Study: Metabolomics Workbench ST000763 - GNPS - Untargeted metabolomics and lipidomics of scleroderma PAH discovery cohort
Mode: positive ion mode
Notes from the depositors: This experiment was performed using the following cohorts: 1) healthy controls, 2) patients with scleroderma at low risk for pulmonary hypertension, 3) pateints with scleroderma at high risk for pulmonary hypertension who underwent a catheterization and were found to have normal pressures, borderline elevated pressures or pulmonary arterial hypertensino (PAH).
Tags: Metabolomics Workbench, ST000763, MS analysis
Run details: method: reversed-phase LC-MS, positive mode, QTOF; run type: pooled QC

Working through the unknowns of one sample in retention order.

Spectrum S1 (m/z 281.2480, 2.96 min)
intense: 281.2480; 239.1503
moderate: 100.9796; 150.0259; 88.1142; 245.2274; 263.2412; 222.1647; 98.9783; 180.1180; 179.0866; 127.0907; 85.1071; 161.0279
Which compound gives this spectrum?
Precursor loses 2 H2O to 245.2274. No formula scored well. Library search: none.

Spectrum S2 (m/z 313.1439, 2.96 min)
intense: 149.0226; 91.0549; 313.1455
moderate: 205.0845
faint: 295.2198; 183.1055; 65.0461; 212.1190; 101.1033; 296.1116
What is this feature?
Ion formula C19H21O4+; adduct and structure open. This scan alone may not settle the call.

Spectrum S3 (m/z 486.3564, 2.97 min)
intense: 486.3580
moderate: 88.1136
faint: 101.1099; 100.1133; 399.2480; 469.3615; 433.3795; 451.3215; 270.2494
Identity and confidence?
Tentative composition C28H49NNaO4+. Another ion of the same compound would help confirm this.

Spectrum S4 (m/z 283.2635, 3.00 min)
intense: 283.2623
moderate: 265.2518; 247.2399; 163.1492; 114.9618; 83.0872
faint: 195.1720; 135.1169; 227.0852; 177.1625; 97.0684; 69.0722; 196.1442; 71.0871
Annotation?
Ion formula C18H35O2+; adduct and structure open.

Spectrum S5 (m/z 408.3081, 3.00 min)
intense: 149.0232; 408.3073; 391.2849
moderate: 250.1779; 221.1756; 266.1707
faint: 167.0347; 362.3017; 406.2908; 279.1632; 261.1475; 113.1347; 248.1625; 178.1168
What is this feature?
Ranked ion formulas (unconfirmed): C22H43NNaO4+, score 0.11. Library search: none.

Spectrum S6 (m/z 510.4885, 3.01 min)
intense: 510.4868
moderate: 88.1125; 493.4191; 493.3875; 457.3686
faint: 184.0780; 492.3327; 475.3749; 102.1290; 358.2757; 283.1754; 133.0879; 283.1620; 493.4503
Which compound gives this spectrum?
Fragments with one fitting formula: 102.1290 C6H16N+, 88.1125 C5H14N+. No formula scored well. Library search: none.

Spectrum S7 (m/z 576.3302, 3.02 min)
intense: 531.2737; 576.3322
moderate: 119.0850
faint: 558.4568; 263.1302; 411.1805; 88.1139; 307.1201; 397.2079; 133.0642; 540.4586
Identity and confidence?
Precursor loses C2H7N to 531.2737. Fragments with one fitting formula: 119.0850 C9H11+. No formula scored well. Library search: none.

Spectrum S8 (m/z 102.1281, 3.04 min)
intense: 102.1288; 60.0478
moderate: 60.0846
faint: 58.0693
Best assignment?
Tentative composition C6H16N+.

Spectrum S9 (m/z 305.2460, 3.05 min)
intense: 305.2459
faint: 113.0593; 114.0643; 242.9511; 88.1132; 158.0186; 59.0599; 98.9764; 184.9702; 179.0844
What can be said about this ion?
Ion formula C18H34NaO2+; adduct and structure open. Another ion of the same compound would help confirm this.

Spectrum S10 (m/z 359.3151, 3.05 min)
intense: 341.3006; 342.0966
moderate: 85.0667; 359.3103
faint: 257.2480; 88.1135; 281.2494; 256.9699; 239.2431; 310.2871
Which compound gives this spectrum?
Ion formula C21H43O4+; adduct and structure open.

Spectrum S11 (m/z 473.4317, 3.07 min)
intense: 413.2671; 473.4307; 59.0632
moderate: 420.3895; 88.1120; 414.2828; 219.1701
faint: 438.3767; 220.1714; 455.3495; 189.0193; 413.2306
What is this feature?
Tentative composition C27H57N2O4+. Another ion of the same compound would help confirm this.

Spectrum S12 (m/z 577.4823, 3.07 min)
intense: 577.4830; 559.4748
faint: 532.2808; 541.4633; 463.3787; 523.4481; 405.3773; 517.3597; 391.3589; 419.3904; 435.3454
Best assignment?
Tentative composition C36H65O5+. This scan alone may not settle the call.
Candidates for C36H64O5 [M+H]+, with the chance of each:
CC1CC(C)(C)C2CCC3(C)C(CCC4C5(C)CCC(C(C)C(O)CC(O)C(O)C(O)CO)C5CCC43C)C2(C)C1, p=0.06
CC1CC(C)(C)C2CCC3(C)C(CCC4C5(C)CCC(C(C)CC(O)C(O)C(O)C(O)CO)C5CCC43C)C2(C)C1, p=0.03
CCOC(O)CC1CCC(C2CCC(C)C3C(O)C4C(C)C5(C)C(O)C(C(C)O)C(C)CC5(C)CC4(C)CC23)CC1, p=0.03
other, p=0.88
Peaks:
577.4830 = C36H65O5+ (precursor)
559.4748 = C36H63O4+ (loss of H2O)
541.4633 = C36H61O3+ (loss of 2 H2O)
463.3787 = C29H51O4+
419.3904 = C28H51O2+
391.3589 = C26H47O2+

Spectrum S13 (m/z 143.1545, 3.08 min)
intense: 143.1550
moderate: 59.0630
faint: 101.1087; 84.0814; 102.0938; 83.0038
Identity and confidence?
Tentative composition C8H19N2+. Another ion of the same compound would help confirm this.

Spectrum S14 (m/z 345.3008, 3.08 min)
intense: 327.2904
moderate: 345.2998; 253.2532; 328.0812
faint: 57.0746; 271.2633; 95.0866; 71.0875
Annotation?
A weak lead: MG 17:0, C20H40O4, [M+H]+.
Peaks:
345.2998 = C20H41O4+ (precursor)
327.2904 = C20H39O3+ (loss of H2O)
271.2633 = C17H35O2+ (loss of C3H6O2)
253.2532 = C17H33O+ (loss of C3H8O3)
95.0866 = C7H11+

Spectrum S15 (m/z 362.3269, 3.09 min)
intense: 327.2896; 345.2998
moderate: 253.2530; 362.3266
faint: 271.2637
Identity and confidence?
Likely the lipid MG 17:0 (C20H40O4, [M+NH4]+).
Peaks:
362.3266 = C20H44NO4+ (precursor)
345.2998 = C20H41O4+ (loss of NH3)
327.2896 = C20H39O3+ (loss of H2O + NH3)
271.2637 = C17H35O2+ (loss of C3H9NO2)
253.2530 = C17H33O+

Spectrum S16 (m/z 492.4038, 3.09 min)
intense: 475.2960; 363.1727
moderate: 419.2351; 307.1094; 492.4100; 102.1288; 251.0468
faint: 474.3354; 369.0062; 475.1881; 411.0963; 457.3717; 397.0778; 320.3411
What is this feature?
Tentative composition C28H55NNaO4+. Another ion of the same compound would help confirm this. Some main peaks are unassigned, so the spectrum may be mixed.

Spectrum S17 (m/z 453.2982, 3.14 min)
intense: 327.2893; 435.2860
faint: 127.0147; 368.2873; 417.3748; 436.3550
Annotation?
C22H46O7P+; most likely C22H45O7P as [M+H]+. No structure assigned.
Candidates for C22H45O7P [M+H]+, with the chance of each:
CCCCCCCCCCCCCCCCC(=O)OCC(O)COP(=O)(OC)OC (in silico), p=0.15
other, p=0.85
Peaks:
435.2860 = C22H44O6P+ (loss of H2O)
327.2893 = C20H39O3+

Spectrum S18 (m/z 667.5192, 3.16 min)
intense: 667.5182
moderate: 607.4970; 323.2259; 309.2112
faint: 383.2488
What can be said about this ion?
Ranked ion formulas (unconfirmed): C36H77O6P2+, score 0.30. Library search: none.

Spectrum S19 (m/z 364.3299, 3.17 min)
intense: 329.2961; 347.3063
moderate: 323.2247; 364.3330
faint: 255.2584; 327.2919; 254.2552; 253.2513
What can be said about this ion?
Ranked ion formulas (unconfirmed): C22H42N3O+, score 0.76. Top candidate: [M+H]+ of C22H41N3O. If C22H42N3O+: assigned ions: 347.3063 C22H39N2O+, 329.2961 C22H37N2+. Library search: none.

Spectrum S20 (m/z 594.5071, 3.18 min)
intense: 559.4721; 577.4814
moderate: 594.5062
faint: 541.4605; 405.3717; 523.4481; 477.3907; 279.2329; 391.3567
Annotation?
C36H68NO5+; most likely C36H64O5 as [M+NH4]+. No structure assigned.
Peaks:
594.5062 = C36H68NO5+ (precursor)
577.4814 = C36H65O5+ (loss of NH3)
559.4721 = C36H63O4+ (loss of H2O + NH3)
541.4605 = C36H61O3+ (loss of 2 H2O + NH3)
405.3717 = C27H49O2+
391.3567 = C26H47O2+
279.2329 = C18H31O2+

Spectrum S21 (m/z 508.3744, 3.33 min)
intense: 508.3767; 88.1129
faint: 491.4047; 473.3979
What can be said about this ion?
Fragments with one fitting formula: 88.1129 C5H14N+. Ranked ion formulas (unconfirmed): C26H55NO6P+, score 0.39. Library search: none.

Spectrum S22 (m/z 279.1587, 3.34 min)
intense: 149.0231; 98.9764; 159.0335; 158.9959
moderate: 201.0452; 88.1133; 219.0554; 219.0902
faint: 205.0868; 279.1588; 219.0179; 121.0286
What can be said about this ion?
Tentative composition C16H23O4+. May be an in-source fragment. Some main peaks are unassigned, so the spectrum may be mixed.

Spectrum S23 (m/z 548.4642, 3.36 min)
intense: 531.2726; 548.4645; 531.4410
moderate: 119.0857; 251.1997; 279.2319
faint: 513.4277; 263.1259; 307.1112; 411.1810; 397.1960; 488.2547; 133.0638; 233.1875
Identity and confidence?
Precursor loses NH3 to 531.4410, H2O + NH3 to 513.4277. Fragments with one fitting formula: 119.0857 C9H11+. No formula scored well. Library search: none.

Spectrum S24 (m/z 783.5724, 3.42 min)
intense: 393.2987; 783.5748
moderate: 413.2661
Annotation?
C46H80NaO8+; most likely C46H80O8 as [M+Na]+. No structure assigned.
Peaks:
783.5748 = C46H80NaO8+ (precursor)
413.2661 = C24H38NaO4+
393.2987 = C22H42NaO4+

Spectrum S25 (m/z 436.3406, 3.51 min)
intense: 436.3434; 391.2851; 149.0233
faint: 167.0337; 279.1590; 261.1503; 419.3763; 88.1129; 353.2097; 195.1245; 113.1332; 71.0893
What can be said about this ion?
C26H46NO4+; most likely C26H42O4 as [M+NH4]+. No structure assigned. Class: Benzene and substituted derivatives. This scan alone may not settle the call.
Peaks:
436.3434 = C26H46NO4+ (precursor)
391.2851 = C24H39O4+ (loss of C2H7N)
279.1590 = C16H23O4+
167.0337 = C8H7O4+
149.0233 = C8H5O3+
113.1332 = C8H17+

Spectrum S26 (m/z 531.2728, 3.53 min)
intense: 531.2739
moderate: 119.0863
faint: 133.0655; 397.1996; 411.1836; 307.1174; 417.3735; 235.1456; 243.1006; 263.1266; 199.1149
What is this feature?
Tentative composition C33H39O6+. Another ion of the same compound would help confirm this.
Peaks:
531.2739 = C33H39O6+ (precursor)
411.1836 = C24H27O6+
307.1174 = C16H19O6+
133.0655 = C9H9O+
119.0863 = C9H11+

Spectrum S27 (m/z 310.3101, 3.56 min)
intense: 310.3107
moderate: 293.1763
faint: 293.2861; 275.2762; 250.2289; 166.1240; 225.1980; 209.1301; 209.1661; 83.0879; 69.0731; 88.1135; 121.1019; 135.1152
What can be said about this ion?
Tentative composition C20H40NO+.

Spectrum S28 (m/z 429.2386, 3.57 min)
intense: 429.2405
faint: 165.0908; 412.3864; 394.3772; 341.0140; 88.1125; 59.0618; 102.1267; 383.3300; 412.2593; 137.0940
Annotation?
Fragments with one fitting formula: 88.1125 C5H14N+. Ranked ion formulas (unconfirmed): C24H33N2O5+, score 0.11. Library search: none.

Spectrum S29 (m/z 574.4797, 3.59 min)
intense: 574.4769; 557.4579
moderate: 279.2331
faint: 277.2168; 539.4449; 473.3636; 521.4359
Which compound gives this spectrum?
Precursor loses H2O + NH3 to 539.4449. Ranked ion formulas (unconfirmed): C36H64NO4+, score 0.34. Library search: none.
